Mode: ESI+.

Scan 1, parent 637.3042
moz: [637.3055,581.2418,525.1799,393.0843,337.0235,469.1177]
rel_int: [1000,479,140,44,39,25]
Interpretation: Tentative composition C33H51O8P2+. Another ion of the same compound would help confirm this. (p = 0.76). RT = 2.5 min.
Assigned peaks: 637.3055: C33H51O8P2+ precursor; 581.2418: C29H43O8P2+ (loss of C4H8); 525.1799: C25H35O8P2+ (loss of C8H16); 469.1177: C21H27O8P2+ (loss of C12H24); 393.0843: C15H23O8P2+

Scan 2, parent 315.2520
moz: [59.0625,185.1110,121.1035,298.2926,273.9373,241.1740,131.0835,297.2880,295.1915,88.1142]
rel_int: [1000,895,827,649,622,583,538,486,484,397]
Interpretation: Tentative composition C18H35O4+. RT = 2.5 min

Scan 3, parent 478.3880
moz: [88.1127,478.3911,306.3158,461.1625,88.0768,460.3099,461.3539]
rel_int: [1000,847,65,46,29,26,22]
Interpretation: Tentative composition C29H52NO4+. (p = 0.86). RT = 2.6 min.
Assigned peaks: 478.3911: C29H52NO4+ precursor; 306.3158: C21H40N+ (loss of C8H12O4); 88.1127: C5H14N+

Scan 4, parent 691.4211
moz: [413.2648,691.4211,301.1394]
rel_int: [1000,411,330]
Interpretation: Tentative composition C40H60NaO8+. (p = 0.65). RT = 2.4 min.
Assigned peaks: 691.4211: C40H60NaO8+ precursor; 413.2648: C24H38NaO4+; 301.1394: C16H22NaO4+

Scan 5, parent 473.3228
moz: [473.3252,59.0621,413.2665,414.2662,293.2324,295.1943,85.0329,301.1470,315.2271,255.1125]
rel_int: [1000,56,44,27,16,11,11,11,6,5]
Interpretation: Tentative composition C24H50KO6+. Another ion of the same compound would help confirm this. RT = 2.6 min

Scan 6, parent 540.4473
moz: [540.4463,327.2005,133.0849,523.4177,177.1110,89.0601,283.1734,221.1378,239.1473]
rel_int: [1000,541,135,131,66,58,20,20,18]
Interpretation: C28H62NO8+; most likely C28H58O8 as [M+NH4]+. No structure assigned. (p = 0.87). RT = 2.4 min.
Chance of each structure for C28H58O8 [M+NH4]+: CCCCCCCCCCCCCCOCCOCCOCCOCCOCCOCCOCCO: 0.26; CCCCCCCCCCCCC(C)OCCOCCOCCOCCOCCOCCOCCO (in silico): 0.06; something else: 0.68
Assigned peaks: 540.4463: C28H62NO8+ precursor; 523.4177: C28H59O8+ (loss of NH3); 327.2005: C14H31O8+

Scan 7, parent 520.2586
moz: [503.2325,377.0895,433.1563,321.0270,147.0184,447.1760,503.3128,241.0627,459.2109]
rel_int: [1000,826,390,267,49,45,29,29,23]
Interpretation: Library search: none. Tentative formulas, best first: C33H34N3O3+ 0.52. The first would be C33H33N3O3 as [M+H]+. Assuming C33H34N3O3+: peaks explained: 503.2325 C33H31N2O3+, 433.1563 C28H21N2O3+, 377.0895 C24H13N2O3+. Losses from the precursor: NH3 to 503.2325. RT = 2.5 min

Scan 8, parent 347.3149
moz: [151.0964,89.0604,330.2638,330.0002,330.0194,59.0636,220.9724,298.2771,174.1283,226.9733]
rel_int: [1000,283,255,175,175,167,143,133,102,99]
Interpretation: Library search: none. Formula: undetermined. Low-mass fragments fit 89.0604 C4H9O2+. RT = 2.7 min

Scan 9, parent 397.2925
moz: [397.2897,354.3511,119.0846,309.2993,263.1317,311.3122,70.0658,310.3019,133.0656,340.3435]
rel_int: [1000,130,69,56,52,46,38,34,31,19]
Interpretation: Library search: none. Formula: undetermined. Low-mass fragments fit 70.0658 C4H8N+. RT = 2.5 min

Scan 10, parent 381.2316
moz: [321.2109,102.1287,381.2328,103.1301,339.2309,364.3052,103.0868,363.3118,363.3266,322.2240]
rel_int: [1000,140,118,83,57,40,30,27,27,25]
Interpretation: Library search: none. Formula: undetermined. Losses from the precursor: C2H4O2 to 321.2109. Low-mass fragments fit 102.1287 C6H16N+. RT = 2.5 min

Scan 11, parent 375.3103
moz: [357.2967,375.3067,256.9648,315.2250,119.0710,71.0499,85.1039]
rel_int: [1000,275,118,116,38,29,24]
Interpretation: Tentative composition C21H43O5+. Another ion of the same compound would help confirm this. RT = 2.6 min

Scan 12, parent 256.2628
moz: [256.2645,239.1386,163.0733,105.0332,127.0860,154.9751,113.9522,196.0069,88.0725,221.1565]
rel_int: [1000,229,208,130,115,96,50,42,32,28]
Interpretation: Tentative composition C16H34NO+. Another ion of the same compound would help confirm this. RT = 2.5 min

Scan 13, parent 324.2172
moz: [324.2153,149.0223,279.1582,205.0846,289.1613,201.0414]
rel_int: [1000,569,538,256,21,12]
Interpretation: The ion is C18H30NO4+. A better scan would help confirm this. (p = 0.94). RT = 2.5 min.
Assigned peaks: 324.2153: C18H30NO4+ precursor; 279.1582: C16H23O4+ (loss of C2H7N); 149.0223: C8H5O3+ (loss of C10H25NO)

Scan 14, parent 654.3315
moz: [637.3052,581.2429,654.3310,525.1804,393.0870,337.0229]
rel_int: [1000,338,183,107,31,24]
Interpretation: [M+NH4]+ of C33H50O8P2; best candidate, uncertain: CC(C)(C)c1ccc(OP2(=O)OCC3(CO2)COP(=O)(Oc2ccc(C(C)(C)C)cc2C(C)(C)C)OC3)c(C(C)(C)C)c1. (p = 0.63). RT = 2.5 min.
Chance of each structure for C33H50O8P2 [M+NH4]+: CC(C)(C)c1ccc(OP2(=O)OCC3(CO2)COP(=O)(Oc2ccc(C(C)(C)C)cc2C(C)(C)C)OC3)c(C(C)(C)C)c1: 0.63; something else: 0.37
Assigned peaks: 654.3310: C33H54NO8P2+ precursor; 637.3052: C33H51O8P2+ (loss of NH3); 581.2429: C29H43O8P2+ (loss of C4H11N); 525.1804: C25H35O8P2+ (loss of C8H19N)

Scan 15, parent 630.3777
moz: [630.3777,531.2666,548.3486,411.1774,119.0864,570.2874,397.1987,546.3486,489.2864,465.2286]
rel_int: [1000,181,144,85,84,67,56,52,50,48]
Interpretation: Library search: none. Formula: undetermined. Low-mass fragments fit 119.0864 C9H11+. RT = 2.4 min

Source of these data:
Species: Mus musculus
Strain: C57BL/6
Time: 16 weeks of age
Material: sciatic nerve
Treatment: high-fat diet
Dataset: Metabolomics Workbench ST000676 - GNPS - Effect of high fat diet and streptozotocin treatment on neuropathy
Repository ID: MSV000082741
